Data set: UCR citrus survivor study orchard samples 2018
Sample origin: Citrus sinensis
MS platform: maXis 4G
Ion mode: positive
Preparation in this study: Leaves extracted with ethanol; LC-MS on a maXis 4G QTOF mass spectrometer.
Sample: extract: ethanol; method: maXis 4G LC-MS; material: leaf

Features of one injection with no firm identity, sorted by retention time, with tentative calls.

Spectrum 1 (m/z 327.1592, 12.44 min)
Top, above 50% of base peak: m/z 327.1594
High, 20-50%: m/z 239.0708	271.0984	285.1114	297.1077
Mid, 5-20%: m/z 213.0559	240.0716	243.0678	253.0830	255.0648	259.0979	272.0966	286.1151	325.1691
Composition C20H23O4+; not identified further. A better scan would help confirm this.

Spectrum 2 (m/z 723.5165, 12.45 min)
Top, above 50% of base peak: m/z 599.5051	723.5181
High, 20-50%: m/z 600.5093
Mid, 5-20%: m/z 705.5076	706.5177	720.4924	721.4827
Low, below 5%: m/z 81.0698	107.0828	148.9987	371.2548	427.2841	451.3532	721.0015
Neutral losses: H2O to 705.5076. By mass alone: 81.0698 C6H9+. Tentative formulas, best first: C43H72NaO7+, score 0.49. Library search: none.

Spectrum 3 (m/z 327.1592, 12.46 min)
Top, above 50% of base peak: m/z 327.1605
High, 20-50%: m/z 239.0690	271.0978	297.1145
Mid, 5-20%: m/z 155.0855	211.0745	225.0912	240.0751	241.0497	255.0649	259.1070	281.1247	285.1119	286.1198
C20H23O4+; most likely C20H22O4 as [M+H]+. No structure assigned.

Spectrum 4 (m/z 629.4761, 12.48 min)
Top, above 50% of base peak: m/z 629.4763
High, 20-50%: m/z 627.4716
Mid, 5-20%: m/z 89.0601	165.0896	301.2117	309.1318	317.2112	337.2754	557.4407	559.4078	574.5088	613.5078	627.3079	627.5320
Tentative composition C37H66NaO6+. A better scan would help confirm this.

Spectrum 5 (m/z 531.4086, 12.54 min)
Top, above 50% of base peak: m/z 105.0005 [C3H5O2S+]	345.2100 [C18H33O4S+]	531.4063 [C30H59O5S+ precursor]
High, 20-50%: m/z 85.1012 [C6H13+]	273.1919	529.4615
Mid, 5-20%: m/z 77.0053 [C2H5OS+]	97.1014 [C7H13+]	111.1149	169.1938	291.1931	346.2132	529.2635	529.3829
[M+H]+ of C30H58O5S; probably CCCCCCCCCCCCOC(=O)CCSCCC(=O)OCCCCCCC(O)CCCCC or a near isomer. Confidence 0.75.
Ranked candidates for C30H58O5S [M+H]+: Didodecyl 3,3'-sulphinylbispropionate, CCCCCCCCCCCCOC(=O)CC[S+]([O-])CCC(=O)OCCCCCCCCCCCC: 0.15; CCCCCCCCCCCCOC(=O)CCSCCC(=O)OCCCCCCC(O)CCCCC: 0.15; other: 0.70

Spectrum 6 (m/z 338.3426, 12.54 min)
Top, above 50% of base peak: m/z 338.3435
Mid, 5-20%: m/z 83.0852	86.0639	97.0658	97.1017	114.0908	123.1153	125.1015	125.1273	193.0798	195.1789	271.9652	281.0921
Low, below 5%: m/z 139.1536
Tentative composition C22H44NO+.

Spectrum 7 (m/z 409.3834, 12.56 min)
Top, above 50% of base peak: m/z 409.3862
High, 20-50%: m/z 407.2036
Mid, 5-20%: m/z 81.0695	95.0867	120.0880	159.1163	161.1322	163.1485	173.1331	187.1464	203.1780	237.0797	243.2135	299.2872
By mass alone: 173.1331 C13H17+, 163.1485 C12H19+, 161.1322 C12H17+, 159.1163 C12H15+, 81.0695 C6H9+. No confident formula. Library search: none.

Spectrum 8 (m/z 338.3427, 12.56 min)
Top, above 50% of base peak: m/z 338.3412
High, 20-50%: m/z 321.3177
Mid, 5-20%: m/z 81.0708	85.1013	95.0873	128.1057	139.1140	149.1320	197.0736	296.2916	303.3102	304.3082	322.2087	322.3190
Tentative composition C22H44NO+. A better scan would help confirm this.

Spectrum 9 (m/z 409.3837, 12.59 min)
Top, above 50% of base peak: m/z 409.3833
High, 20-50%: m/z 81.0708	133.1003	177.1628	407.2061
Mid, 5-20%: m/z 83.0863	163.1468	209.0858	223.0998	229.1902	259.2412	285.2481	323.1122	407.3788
Tentative composition C30H49+.

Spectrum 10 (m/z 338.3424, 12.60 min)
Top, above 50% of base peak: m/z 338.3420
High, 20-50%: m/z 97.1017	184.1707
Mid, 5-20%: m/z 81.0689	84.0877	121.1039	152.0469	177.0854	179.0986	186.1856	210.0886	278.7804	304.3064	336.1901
Tentative composition C22H44NO+.

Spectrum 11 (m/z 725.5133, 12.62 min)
Top, above 50% of base peak: m/z 599.5048 [C39H67O4+]	600.5081
High, 20-50%: m/z 149.0003 [C4H6O4P+]	685.4297	723.4939
Mid, 5-20%: m/z 95.0865 [C7H11+]	137.1343	183.0416 [C5H12O5P+]	263.2350	328.3224	597.4775	601.5211 [C39H69O4+]	708.5497	722.4865
C41H74O8P+; most likely C41H73O8P as [M+H]+. No structure assigned. Confidence 0.83.
Ranked candidates for C41H73O8P [M+H]+: CCCCCC=CCC=CCCCCCCCC(=O)OCC(COP(=O)(O)OCC)OC(=O)CCCCCCCC=CCC=CCCCCC: 0.30; CCC=CCC=CCC=CCCCCCCCCCC(=O)OC(COC(=O)CCCCCCCC=CCCCCCC)COP(=O)(O)OCC: 0.07; CCCCC=CCC=CCCCCCCCC(=O)OCC(COP(=O)(O)OCC)OC(=O)CCCCCCCC=CCC=CCCCCCC: 0.03; other: 0.60

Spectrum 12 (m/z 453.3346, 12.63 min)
Top, above 50% of base peak: m/z 453.3344 [C28H46NaO3+ precursor]
High, 20-50%: m/z 187.0373 [C9H8NaO3+]
Mid, 5-20%: m/z 188.0391
Low, below 5%: m/z 123.0417	205.0462	451.2048	451.2487
Tentative composition C28H46NaO3+. Confidence 0.58.
Ranked candidates for C28H46O3 [M+Na]+: Cc1c(O)cc2c(c1C=O)OC(C)(CCCC(C)CCCC(C)CCCC(C)C)CC2: 0.11; Cc1cc(O)c(C=O)c2c1OC(C)(CCCC(C)CCCC(C)CCCC(C)C)CC2: 0.10; CC(=O)c1c(O)ccc2c1OC(C)(CCCC(C)CCCC(C)CCCC(C)C)CC2: 0.06; CC(=O)c1cc2c(cc1O)OC(C)(CCCC(C)CCCC(C)CCCC(C)C)CC2: 0.04; other: 0.69

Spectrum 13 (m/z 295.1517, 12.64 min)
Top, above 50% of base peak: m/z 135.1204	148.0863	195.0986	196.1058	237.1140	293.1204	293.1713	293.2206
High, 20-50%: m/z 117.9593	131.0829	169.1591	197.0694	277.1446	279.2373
By mass alone: 169.1591 C11H21O+, 148.0863 C8H10N3+. No confident formula. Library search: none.

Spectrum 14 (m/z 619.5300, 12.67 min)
Top, above 50% of base peak: m/z 261.2229	335.2596 [C21H35O3+]	341.3051 [C21H41O3+]	601.5206 [C39H69O4+]	617.4897	619.5267 [C39H71O5+ precursor]
High, 20-50%: m/z 342.3108	602.5322
Mid, 5-20%: m/z 135.1166 [C10H15+]	187.1491 [C14H19+]	243.2101 [C18H27+]	244.2135	336.2619	616.5871
Tentative composition C39H71O5+.

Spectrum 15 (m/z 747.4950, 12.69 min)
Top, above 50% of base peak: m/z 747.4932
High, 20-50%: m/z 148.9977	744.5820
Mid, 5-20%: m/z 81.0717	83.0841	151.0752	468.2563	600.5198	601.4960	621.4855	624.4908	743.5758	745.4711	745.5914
Tentative composition C41H73NaO8P+.

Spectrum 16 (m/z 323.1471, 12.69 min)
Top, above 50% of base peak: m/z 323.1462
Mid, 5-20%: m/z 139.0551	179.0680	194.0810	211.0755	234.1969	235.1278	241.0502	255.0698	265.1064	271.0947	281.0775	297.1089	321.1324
Tentative composition C15H24NaO6+. The call may need more than this one scan.

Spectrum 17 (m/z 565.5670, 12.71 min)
Top, above 50% of base peak: m/z 282.2797 [C18H36NO+]	310.3118 [C20H40NO+]	565.5685 [C36H73N2O2+ precursor]
High, 20-50%: m/z 283.2814
Mid, 5-20%: m/z 123.0410	281.2921	299.3128	309.3271 [C20H41N2+]	311.3078	323.1495	327.3376 [C20H43N2O+]	328.3435	563.3027	563.4393
C36H73N2O2+; most likely C36H72N2O2 as [M+H]+. No structure assigned. Confidence 0.81.
Ranked candidates for C36H72N2O2 [M+H]+: N-[2-(hexadecanoylamino)ethyl]octadecanamide, CCCCCCCCCCCCCCCCCC(=O)NCCNC(=O)CCCCCCCCCCCCCCC: 0.21; N-[4-(hexadecanoylamino)butyl]hexadecanamide, CCCCCCCCCCCCCCCC(=O)NCCCCNC(=O)CCCCCCCCCCCCCCC: 0.08; other: 0.71

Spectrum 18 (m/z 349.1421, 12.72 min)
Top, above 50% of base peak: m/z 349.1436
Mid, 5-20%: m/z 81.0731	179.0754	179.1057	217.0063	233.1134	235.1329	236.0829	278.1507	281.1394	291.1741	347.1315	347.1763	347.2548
No confident formula. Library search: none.

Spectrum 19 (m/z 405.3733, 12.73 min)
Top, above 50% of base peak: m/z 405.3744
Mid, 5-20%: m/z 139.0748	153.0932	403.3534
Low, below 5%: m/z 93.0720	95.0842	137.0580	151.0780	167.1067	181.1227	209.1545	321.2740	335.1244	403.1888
Tentative composition C27H49O2+. A better scan would help confirm this.

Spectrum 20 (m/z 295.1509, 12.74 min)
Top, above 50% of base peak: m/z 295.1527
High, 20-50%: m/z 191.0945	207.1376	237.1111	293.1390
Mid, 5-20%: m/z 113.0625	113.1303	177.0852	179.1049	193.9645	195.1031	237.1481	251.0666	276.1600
Tentative composition C14H24NaO5+. A better scan would help confirm this.

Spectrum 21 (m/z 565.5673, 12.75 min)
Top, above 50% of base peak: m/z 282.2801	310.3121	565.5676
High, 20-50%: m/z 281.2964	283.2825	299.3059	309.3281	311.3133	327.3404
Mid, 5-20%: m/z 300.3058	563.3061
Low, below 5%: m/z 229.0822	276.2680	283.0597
Composition C36H73N2O2+; not identified further.

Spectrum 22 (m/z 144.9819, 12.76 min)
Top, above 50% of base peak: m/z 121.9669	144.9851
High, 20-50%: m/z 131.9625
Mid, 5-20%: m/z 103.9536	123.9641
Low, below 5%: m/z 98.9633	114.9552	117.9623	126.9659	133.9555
Likely inorganic or metal-containing ion. Confidence 0.80.

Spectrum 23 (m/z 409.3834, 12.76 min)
Top, above 50% of base peak: m/z 95.0856 [C7H11+]	137.1335 [C10H17+]	409.3845 [C30H49+ precursor]
High, 20-50%: m/z 109.1022 [C8H13+]	149.1335 [C11H17+]	163.1462	407.2208
Mid, 5-20%: m/z 121.1003	165.1673	181.0857	193.0918	205.1978	237.1142	257.2190
Tentative composition C30H49+. Confidence 0.83.

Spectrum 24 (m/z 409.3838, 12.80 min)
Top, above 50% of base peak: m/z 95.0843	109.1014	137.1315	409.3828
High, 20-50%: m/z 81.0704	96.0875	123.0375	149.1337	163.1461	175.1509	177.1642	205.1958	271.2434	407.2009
Composition C30H49+; not identified further.

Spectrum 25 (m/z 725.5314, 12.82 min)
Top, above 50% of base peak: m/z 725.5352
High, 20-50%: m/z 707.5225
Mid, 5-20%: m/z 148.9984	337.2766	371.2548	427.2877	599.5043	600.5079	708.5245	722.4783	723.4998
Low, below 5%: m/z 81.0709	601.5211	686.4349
Neutral losses: H2O to 707.5225. No confident formula. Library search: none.

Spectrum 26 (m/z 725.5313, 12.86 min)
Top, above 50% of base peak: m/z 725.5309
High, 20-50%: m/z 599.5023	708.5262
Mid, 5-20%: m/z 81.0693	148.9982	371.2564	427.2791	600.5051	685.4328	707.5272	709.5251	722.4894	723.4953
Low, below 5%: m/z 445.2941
By mass alone: 81.0693 C6H9+. No confident formula. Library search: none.

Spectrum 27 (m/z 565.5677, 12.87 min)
Top, above 50% of base peak: m/z 282.2794 [C18H36NO+]	310.3112 [C20H40NO+]	565.5675 [C36H73N2O2+ precursor]
Mid, 5-20%: m/z 281.2935	283.2829	299.3064 [C18H39N2O+]	309.3272 [C20H41N2+]	311.3142	327.3366 [C20H43N2O+]
Low, below 5%: m/z 284.2958	300.3088	312.3176	328.3400	563.3187
[M+H]+ of C36H72N2O2; probably N-[2-(hexadecanoylamino)ethyl]octadecanamide, CCCCCCCCCCCCCCCCCC(=O)NCCNC(=O)CCCCCCCCCCCCCCC or a near isomer. Confidence 0.73.
Ranked candidates for C36H72N2O2 [M+H]+: N-[2-(hexadecanoylamino)ethyl]octadecanamide, CCCCCCCCCCCCCCCCCC(=O)NCCNC(=O)CCCCCCCCCCCCCCC: 0.73; other: 0.27

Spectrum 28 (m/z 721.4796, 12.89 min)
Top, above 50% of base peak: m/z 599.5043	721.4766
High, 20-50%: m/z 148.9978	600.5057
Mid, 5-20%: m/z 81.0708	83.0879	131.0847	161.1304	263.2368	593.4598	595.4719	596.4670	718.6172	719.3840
Tentative composition C39H71NaO8P+.

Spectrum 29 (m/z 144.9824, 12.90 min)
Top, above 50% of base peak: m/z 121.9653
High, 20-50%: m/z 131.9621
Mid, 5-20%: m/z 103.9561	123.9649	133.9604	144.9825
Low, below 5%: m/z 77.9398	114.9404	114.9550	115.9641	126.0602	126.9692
Likely inorganic or metal-containing ion. Confidence 0.80.
